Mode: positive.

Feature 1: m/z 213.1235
[213.1226, 26%][C10H17N2O3+ precursor] [185.1646, 7%] [181.0689, 7%] [167.0899, 4%] [153.0741, 5%] [137.0784, 3%] [120.0805, 3%] [116.0705, 22%][C5H10NO2+ (loss of C5H7NO)] [86.0964, 60%][C5H12N+] [84.0807, 5%][C5H10N+] [72.0810, 44%][C4H10N+] [70.0654, 100%][C4H8N+]
-> C10H17N2O3+; most likely C10H16N2O3 as [M+H]+. No structure assigned. (p = 0.76). RT = 134 s.
Possible structures for C10H16N2O3 [M+H]+ (probability): Pro-Pro, O=C(O)C1CCCN1C(=O)C1CCCN1, p=37%; other, p=63%

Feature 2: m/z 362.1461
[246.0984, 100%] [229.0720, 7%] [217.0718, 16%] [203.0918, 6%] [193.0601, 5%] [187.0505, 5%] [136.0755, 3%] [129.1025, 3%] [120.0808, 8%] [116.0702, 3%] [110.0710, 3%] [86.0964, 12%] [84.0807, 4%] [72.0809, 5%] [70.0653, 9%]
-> Small ions: 120.0808 C8H10N+, 86.0964 C5H12N+, 70.0653 C4H8N+. RT = 135 s

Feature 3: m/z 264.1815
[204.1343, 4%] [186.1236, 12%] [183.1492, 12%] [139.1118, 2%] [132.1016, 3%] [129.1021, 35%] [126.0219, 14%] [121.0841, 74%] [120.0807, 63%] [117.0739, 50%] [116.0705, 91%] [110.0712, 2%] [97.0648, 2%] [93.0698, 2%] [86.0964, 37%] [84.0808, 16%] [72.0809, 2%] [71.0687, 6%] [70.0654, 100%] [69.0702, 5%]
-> Small ions: 129.1021 C6H13N2O+, 116.0705 C5H10NO2+, 86.0964 C5H12N+, 84.0808 C5H10N+, 70.0654 C4H8N+, 69.0702 C5H9+. Often a marker: 86.0964 (leucine or isoleucine immonium), 84.0808 (lysine or pipecolate immonium), 70.0654 (proline immonium); isomers are possible. RT = 137 s

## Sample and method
Source given for the study: environmental samples
Mass spectrometer: Q Exactive
Method: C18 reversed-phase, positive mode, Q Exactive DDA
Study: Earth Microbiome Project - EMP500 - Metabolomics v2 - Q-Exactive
